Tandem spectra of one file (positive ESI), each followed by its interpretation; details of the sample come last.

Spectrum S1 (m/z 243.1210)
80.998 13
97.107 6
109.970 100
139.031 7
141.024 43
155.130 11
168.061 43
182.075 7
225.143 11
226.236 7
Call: Ion formula probably C10H20NaO5+. Another ion of the same compound would help confirm this. Much of the strong signal is not assigned to this ion. Retention time: 174 s.

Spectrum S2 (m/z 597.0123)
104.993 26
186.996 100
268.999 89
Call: Reads as salt cluster ion (C14H21O14Na8+). Retention time: 155 s.

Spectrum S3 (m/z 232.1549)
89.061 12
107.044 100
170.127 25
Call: Ion formula probably C11H22NO4+. Much of the strong signal is not assigned to this ion. Retention time: 176 s.

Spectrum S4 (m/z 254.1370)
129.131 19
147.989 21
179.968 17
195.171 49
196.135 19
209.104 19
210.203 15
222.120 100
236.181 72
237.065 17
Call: Ion formula probably C11H21NNaO4+. Another ion of the same compound would help confirm this. Much of the strong signal is not assigned to this ion. Retention time: 173 s.

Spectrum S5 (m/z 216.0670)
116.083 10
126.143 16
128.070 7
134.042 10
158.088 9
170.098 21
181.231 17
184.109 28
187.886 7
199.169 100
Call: Ion formula probably C7H15NNaO3S+. This scan alone may not settle the call. Much of the strong signal is not assigned to this ion. Retention time: 179 s.

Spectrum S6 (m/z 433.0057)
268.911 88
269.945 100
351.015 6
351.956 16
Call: Likely inorganic or metal-containing ion. Retention time: 161 s.

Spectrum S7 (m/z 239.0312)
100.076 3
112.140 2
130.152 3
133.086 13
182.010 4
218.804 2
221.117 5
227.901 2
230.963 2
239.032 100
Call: Not annotated. Retention time: 188 s.

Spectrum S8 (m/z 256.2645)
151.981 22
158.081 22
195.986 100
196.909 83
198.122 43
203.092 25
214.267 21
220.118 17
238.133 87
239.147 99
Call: Ion formula probably C16H34NO+. This scan alone may not settle the call. Much of the strong signal is not assigned to this ion. Retention time: 112 s.

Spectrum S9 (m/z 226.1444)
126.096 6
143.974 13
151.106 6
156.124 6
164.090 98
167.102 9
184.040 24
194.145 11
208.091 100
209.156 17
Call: Ion formula probably C12H20NO3+. This scan alone may not settle the call. Much of the strong signal is not assigned to this ion. Retention time: 179 s.

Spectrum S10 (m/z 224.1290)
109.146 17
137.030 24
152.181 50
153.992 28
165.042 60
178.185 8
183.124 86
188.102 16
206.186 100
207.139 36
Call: Ion formula probably C12H18NO3+. This scan alone may not settle the call. Much of the strong signal is not assigned to this ion. Retention time: 112 s.

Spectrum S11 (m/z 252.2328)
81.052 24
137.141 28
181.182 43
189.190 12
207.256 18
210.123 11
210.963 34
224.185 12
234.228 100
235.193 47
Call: Ion formula probably C16H30NO+. Much of the strong signal is not assigned to this ion. Retention time: 192 s.

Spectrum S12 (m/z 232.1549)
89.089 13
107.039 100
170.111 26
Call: Ion formula probably C11H22NO4+. Much of the strong signal is not assigned to this ion. Retention time: 185 s.

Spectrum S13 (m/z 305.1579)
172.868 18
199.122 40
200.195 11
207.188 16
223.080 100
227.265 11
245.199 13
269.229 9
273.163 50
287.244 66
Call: Ion formula C12H26NaO7+; adduct and structure open. Another ion of the same compound would help confirm this. Much of the strong signal is not assigned to this ion. Retention time: 161 s.

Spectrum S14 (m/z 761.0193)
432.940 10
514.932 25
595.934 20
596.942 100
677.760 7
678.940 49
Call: Reads as salt cluster ion (C18H27O18Na10+). This scan alone may not settle the call. Retention time: 166 s.

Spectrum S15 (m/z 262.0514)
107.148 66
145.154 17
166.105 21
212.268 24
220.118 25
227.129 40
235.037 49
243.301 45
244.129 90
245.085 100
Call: Ion formula probably C11H13NNaO3S+. Another ion of the same compound would help confirm this. Much of the strong signal is not assigned to this ion. Retention time: 188 s.

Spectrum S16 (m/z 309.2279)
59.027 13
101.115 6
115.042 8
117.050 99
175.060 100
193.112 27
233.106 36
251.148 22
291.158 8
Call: Ion formula C15H33O6+; adduct and structure open. This scan alone may not settle the call. Much of the strong signal is not assigned to this ion. Retention time: 175 s.

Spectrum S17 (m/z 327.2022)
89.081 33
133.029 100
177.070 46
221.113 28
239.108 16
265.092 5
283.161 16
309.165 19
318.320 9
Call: [M+H]+ of C14H30O8; a weak lead is heptaethylene glycol, OCCOCCOCCOCCOCCOCCOCCO or something close to it. Retention time: 142 s.

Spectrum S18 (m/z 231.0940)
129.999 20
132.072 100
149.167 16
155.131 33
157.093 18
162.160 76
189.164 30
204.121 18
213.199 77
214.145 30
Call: Losses from the precursor: C2H2O3 to 157.093. Retention time: 187 s.

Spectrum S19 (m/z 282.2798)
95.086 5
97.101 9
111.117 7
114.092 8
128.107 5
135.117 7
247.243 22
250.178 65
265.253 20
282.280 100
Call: Ion formula C18H36NO+; adduct and structure open. Class: Fatty Acyls. Retention time: 191 s.
Assigned peaks: 95.086 C7H11+; 97.101 C7H13+; 111.117 C8H15+; 114.092 C6H12NO+; 128.107 C7H14NO+; 135.117 C10H15+; 247.243 C18H31+ (H2O + NH3 lost); 265.253 C18H33O+ (NH3 lost); 282.280 C18H36NO+ (precursor)

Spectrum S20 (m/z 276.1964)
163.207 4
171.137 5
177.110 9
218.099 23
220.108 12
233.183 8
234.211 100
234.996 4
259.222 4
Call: Ion formula probably C17H26NO2+. Much of the strong signal is not assigned to this ion. Retention time: 126 s.

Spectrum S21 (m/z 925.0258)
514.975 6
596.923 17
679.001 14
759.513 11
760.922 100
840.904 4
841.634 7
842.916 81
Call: Reads as salt cluster ion (C22H33O22Na12+). This scan alone may not settle the call. Retention time: 160 s.

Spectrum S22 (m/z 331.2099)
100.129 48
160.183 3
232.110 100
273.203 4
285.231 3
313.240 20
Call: Ion formula C15H32NaO6+; adduct and structure open. Another ion of the same compound would help confirm this. Much of the strong signal is not assigned to this ion. Retention time: 176 s.

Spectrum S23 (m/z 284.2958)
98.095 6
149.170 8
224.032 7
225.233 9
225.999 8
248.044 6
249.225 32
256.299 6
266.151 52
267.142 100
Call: Ion formula probably C18H38NO+. Much of the strong signal is not assigned to this ion. Retention time: 122 s.

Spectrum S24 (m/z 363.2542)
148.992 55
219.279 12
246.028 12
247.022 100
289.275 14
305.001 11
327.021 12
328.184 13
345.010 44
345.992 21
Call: Ion formula C22H35O4+; adduct and structure open. This scan alone may not settle the call. Much of the strong signal is not assigned to this ion. Retention time: 107 s.

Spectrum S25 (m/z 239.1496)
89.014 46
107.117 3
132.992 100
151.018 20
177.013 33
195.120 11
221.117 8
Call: Ion formula C10H23O6+; adduct and structure open. This scan alone may not settle the call. Much of the strong signal is not assigned to this ion. Retention time: 136 s.

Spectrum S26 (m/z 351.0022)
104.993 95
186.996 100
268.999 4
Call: Reads as salt cluster ion (C8H12O8Na5+). Retention time: 154 s.

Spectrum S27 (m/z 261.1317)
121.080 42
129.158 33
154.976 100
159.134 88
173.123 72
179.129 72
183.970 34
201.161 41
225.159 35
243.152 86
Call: Ion formula probably C10H22NaO6+. This scan alone may not settle the call. Much of the strong signal is not assigned to this ion. Retention time: 167 s.

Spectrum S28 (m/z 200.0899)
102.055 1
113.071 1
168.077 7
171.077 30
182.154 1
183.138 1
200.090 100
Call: Low-mass fragments fit 171.077 C7H11N2O3+, 168.077 C7H10N3O2+. Retention time: 178 s.

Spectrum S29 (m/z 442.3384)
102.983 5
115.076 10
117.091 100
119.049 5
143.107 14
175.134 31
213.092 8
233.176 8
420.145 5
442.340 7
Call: [M+NH4]+ of C21H44O8, probably PPG (7), CC(O)COC(C)COC(C)COC(C)COC(C)COC(C)COC(C)CO. Retention time: 190 s.
Ranked candidates for C21H44O8 [M+NH4]+: PPG (7), CC(O)COC(C)COC(C)COC(C)COC(C)COC(C)COC(C)CO, p=0.71; CC(O)COCC(C)OCC(C)OCC(C)OCC(C)OCC(C)OCC(C)O, p=0.04; not listed, p=0.25
Assigned peaks: 115.076 C6H11O2+; 117.091 C6H13O2+; 119.049 C8H7O+; 143.107 C8H15O2+; 175.134 C9H19O3+; 233.176 C12H25O4+; 442.340 C21H48NO8+ (precursor)

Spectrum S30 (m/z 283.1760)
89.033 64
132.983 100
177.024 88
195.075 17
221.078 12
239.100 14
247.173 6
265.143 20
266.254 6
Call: Ion formula C12H27O7+; adduct and structure open. This scan alone may not settle the call. Much of the strong signal is not assigned to this ion. Retention time: 141 s.

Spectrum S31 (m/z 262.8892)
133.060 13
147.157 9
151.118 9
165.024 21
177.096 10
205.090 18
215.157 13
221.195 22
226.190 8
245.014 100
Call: Likely inorganic or metal-containing ion. This scan alone may not settle the call. Retention time: 115 s.

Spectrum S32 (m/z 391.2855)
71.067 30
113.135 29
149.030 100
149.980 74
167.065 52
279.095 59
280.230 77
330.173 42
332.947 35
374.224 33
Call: Ion formula probably C24H39O4+. This scan alone may not settle the call. Much of the strong signal is not assigned to this ion. Retention time: 116 s.

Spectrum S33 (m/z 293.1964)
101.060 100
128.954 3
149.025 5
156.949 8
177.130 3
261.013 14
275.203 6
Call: Ion formula probably C14H29O6+. This scan alone may not settle the call. Retention time: 184 s.
Assigned peaks: 101.060 C5H9O2+

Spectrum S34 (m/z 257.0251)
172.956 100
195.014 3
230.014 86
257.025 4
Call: C11H11Cl2N2O+; most likely C11H10Cl2N2O as [M+H]+. No structure assigned. Class: Benzene and substituted derivatives. Retention time: 193 s.
Assigned peaks: 172.956 C7H3Cl2O+ (C4H8N2 lost); 230.014 C10H10Cl2NO+ (HCN lost); 257.025 C11H11Cl2N2O+ (precursor)

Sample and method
Species: Homo sapiens
Acquired on: LTQ Orbitrap Velos
Sample metadata: material: cells; strain: HEK293T-ACE2; treatment: SARS-CoV-2 infection (USA-WA1/2020)
Dataset: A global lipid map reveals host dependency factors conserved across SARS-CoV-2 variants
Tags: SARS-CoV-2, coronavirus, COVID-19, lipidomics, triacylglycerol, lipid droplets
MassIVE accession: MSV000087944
